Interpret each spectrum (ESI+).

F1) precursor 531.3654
198.0838:18 163.0746:26[C10H11O2+] 137.0592:57[C8H9O2+] 131.0840:18 126.0719:19 95.0846:34[C7H11+] 81.0691:48[C6H9+] 71.0845:65[C5H11+] 57.0695:100[C4H9+] 55.0550:49[C4H7+]
-> Best ion formula, uncertain: C30H52NaO6+. Estimated probability 0.56. Elutes at 515 s.

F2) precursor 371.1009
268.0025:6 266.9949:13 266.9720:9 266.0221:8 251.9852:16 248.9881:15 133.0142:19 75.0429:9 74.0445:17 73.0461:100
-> Reads as siloxane background ion. Estimated probability 0.95. Elutes at 669 s.

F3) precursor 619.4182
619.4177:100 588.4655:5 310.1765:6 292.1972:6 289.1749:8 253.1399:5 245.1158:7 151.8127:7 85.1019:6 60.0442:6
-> Best ion formula, uncertain: C34H60NaO8+. This scan alone may not settle the call. Elutes at 510 s.

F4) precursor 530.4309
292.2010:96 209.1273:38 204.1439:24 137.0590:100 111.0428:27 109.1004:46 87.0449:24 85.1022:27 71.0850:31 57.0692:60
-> Small ions: 109.1004 C8H13+, 87.0449 C4H7O2+, 71.0850 C5H11+, 57.0692 C4H9+. Elutes at 517 s.

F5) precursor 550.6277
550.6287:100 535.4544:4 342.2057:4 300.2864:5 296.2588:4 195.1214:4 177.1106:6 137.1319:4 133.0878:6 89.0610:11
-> Best ion formula, uncertain: C38H80N+. Elutes at 550 s.

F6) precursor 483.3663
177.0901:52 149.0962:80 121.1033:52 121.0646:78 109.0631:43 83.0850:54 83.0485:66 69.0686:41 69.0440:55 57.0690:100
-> Small ions: 149.0962 C10H13O+, 83.0850 C6H11+, 69.0440 C3H5N2+, 57.0690 C4H9+. Elutes at 468 s.

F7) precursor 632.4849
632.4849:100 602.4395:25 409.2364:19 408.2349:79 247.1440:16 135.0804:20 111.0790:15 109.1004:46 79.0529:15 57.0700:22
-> Small ions: 135.0804 C9H11O+, 109.1004 C8H13+, 57.0700 C4H9+. Elutes at 434 s.

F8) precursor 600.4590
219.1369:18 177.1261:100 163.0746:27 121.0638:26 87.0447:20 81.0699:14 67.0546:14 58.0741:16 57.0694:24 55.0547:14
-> Ranked ion formulas (unconfirmed): C32H62N3O7+ (87% of fragment height). Small ions: 87.0447 C4H7O2+, 81.0699 C6H9+, 67.0546 C5H7+, 57.0694 C4H9+, 55.0547 C4H7+. Elutes at 510 s.

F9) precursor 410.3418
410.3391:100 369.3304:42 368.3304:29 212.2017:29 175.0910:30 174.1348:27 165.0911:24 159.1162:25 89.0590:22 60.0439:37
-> Losses from the precursor: C2H2O to 368.3304. Small ions: 159.1162 C12H15+, 89.0590 C4H9O2+, 60.0439 C2H6NO+. Elutes at 684 s.

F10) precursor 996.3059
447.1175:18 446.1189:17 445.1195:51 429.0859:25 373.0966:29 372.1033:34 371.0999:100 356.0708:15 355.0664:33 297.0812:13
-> Reads as siloxane background ion. This scan alone may not settle the call. Estimated probability 0.93. Elutes at 739 s.

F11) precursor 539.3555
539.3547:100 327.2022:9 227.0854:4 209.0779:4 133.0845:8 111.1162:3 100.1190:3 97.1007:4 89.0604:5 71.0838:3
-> Best ion formula, uncertain: C28H52NaO8+. This scan alone may not settle the call. Elutes at 440 s.

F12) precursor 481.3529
464.3442:16 463.3415:30[C28H47O5+ (loss of H2O)] 313.2720:100[C19H37O3+] 225.1127:55[C12H17O4+] 169.0846:23 151.0749:34[C9H11O2+] 133.0837:15 109.0642:42[C7H9O+] 89.0592:23 81.0688:15[C6H9+]
-> Best ion formula, uncertain: C28H49O6+. The call may need more than this one scan. Estimated probability 0.57. Elutes at 483 s.

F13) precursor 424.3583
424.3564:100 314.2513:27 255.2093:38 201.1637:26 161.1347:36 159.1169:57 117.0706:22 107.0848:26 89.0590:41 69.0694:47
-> Small ions: 159.1169 C12H15+, 117.0706 C9H9+, 107.0848 C8H11+, 89.0590 C4H9O2+, 69.0694 C5H9+. Elutes at 774 s.

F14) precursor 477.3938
477.3921:20[precursor] 446.3719:39 445.3670:100[C29H49O3+ (loss of CH4O)] 347.3297:20[C24H43O+] 319.2984:27[C22H39O+] 301.2887:24[C22H37+] 140.0774:18 139.0754:43[C8H11O2+] 127.0751:43[C7H11O2+] 71.0855:26[C5H11+]
-> Best ion formula, uncertain: C30H53O4+. Estimated probability 0.88. Elutes at 520 s.

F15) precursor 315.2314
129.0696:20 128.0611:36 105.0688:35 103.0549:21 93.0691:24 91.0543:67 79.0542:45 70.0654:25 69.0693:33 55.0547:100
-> Small ions: 129.0696 C10H9+, 103.0549 C8H7+, 93.0691 C7H9+, 91.0543 C7H7+, 79.0542 C6H7+, 70.0654 C4H8N+, 69.0693 C5H9+, 55.0547 C4H7+. Elutes at 498 s.

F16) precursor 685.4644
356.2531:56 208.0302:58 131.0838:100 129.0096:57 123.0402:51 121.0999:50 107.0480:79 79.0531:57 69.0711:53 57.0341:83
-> Small ions: 57.0341 C3H5O+. Elutes at 500 s.

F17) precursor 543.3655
543.3660:100[precursor] 511.3977:4 265.1909:4 205.0826:15[C10H14NaO3+] 129.0699:3[C10H9+] 121.0624:4[C6H10NaO+] 98.0588:4 97.0988:4 85.1012:4[C6H13+] 57.0708:3[C4H9+]
-> Best ion formula, uncertain: C31H52NaO6+. Estimated probability 0.82. Elutes at 508 s.

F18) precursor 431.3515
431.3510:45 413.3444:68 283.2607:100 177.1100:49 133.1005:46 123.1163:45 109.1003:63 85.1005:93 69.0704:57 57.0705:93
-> Best ion formula, uncertain: C28H47O3+. Elutes at 435 s.

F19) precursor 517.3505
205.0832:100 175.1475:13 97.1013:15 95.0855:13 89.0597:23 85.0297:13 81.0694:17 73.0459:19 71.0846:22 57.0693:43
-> Ranked ion formulas (unconfirmed): C29H50NaO6+ (74% of fragment height). Small ions: 97.1013 C7H13+, 95.0855 C7H11+, 89.0597 C4H9O2+, 81.0694 C6H9+, 71.0846 C5H11+, 57.0693 C4H9+. Elutes at 500 s.

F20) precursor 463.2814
355.2224:28[C21H32NaO3+] 133.1001:47[C10H13+] 121.0655:22[C8H9O+] 93.0711:37 91.0542:29[C7H7+] 89.0596:40 81.0696:45[C6H9+] 71.0847:42[C5H11+] 67.0535:45[C5H7+] 57.0704:100[C4H9+]
-> [M+Na]+ of C28H40O4; best candidate, uncertain: Jiangxienone, CC(C)C(C)C=CC(C)C1CCC2C(=CC(=O)OC3(C)CCC=CC3=O)C(=O)CCC21C. This scan alone may not settle the call. Estimated probability 0.58. Elutes at 450 s.
Chance of each structure for C28H40O4 [M+Na]+: Jiangxienone, CC(C)C(C)C=CC(C)C1CCC2C(=CC(=O)OC3(C)CCC=CC3=O)C(=O)CCC21C (58%); not listed (42%)

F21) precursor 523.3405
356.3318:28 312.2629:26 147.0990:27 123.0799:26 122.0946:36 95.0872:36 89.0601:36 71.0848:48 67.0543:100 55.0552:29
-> Small ions: 89.0601 C4H9O2+, 71.0848 C5H11+, 67.0543 C5H7+. Elutes at 503 s.

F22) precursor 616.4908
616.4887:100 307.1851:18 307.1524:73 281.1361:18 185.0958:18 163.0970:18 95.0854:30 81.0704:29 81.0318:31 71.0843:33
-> Small ions: 95.0854 C7H11+, 81.0704 C6H9+. Elutes at 503 s.

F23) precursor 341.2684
341.2660:11[precursor] 244.2120:8 127.0724:8 117.0174:23[C4H5O4+] 99.0070:100[C4H3O3+] 97.1002:8[C7H13+] 89.0575:9 82.0729:8 71.0855:22[C5H11+] 57.0703:20[C4H9+]
-> Likely formula C20H36O4 ([M+H]+, ion C20H37O4+). Estimated probability 0.83. Elutes at 489 s.
Chance of each structure for C20H36O4 [M+H]+: 4-hexadecoxy-4-oxobut-2-enoic acid, CCCCCCCCCCCCCCCCOC(=O)C=CC(=O)O (14%); 2-Butenedioic acid (2Z)-, dioctyl ester, CCCCCCCCOC(=O)C=CC(=O)OCCCCCCCC (11%); Bis(2-ethylhexyl), CCCCC(CC)COC(=O)C=CC(=O)OCC(CC)CCCC (10%); bis(6-methylheptyl) (Z)-but-2-enedioate, CC(C)CCCCCOC(=O)C=CC(=O)OCCCCCC(C)C (3%); not listed (62%)

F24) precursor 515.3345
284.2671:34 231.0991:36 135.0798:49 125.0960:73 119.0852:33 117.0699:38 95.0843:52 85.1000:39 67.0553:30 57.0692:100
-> Small ions: 119.0852 C9H11+, 117.0699 C9H9+, 57.0692 C4H9+. Elutes at 463 s.

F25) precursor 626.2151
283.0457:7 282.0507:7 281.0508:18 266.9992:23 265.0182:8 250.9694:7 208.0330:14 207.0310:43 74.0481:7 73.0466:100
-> Reads as siloxane background ion. Estimated probability 0.95. Elutes at 626 s.

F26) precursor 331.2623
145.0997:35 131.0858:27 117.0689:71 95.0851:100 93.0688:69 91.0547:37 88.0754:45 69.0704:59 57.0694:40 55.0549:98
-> Small ions: 131.0858 C10H11+, 117.0689 C9H9+, 95.0851 C7H11+, 91.0547 C7H7+, 88.0754 C4H10NO+, 69.0704 C5H9+, 57.0694 C4H9+, 55.0549 C4H7+. Elutes at 494 s.

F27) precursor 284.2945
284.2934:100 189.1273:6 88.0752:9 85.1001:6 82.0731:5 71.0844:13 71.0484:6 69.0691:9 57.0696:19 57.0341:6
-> The ion is C18H38NO+. Elutes at 448 s.

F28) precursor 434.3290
197.1159:11 190.0084:11 140.0369:24[C3H10NO3S+] 105.0687:11 95.0841:18 71.0857:15[C5H11+] 69.0699:31[C5H9+] 67.0530:17 58.0654:100[C3H8N+] 57.0703:46[C4H9+]
-> Likely formula C23H47NO4S ([M+H]+, ion C23H48NO4S+). This scan alone may not settle the call. Estimated probability 0.89. Elutes at 472 s.
Chance of each structure for C23H47NO4S [M+H]+: 2-[icosanoyl(methyl)amino]ethanesulfonic acid, CCCCCCCCCCCCCCCCCCCC(=O)N(C)CCS(=O)(=O)O (32%); not listed (68%)

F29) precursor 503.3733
503.3711:32[precursor] 313.2732:100[C19H37O3+] 191.1078:24 173.0952:24[C12H13O+] 151.1486:26[C11H19+] 149.0952:43[C10H13O+] 147.0788:31 131.0854:43[C10H11+] 107.0480:43 57.0691:41[C4H9+]
-> Best ion formula, uncertain: C31H51O5+. Estimated probability 0.60. Elutes at 522 s.

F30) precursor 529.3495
109.0649:30[C7H9O+] 101.0588:19[C5H9O2+] 95.0857:43[C7H11+] 95.0477:19 93.0694:17[C7H9+] 82.0725:17 71.0856:18[C5H11+] 69.0693:28[C5H9+] 60.0459:20 55.0542:100[C4H7+]
-> Best ion formula, uncertain: C30H50NaO6+. Estimated probability 0.58. Elutes at 490 s.

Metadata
Source: Tunicata
Instrument: 6545 Q-TOF LC/MS
Preparation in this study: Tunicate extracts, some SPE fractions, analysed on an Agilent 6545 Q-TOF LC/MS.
Material: tunicate
Method: Agilent 6545 Q-TOF LC/MS
Title: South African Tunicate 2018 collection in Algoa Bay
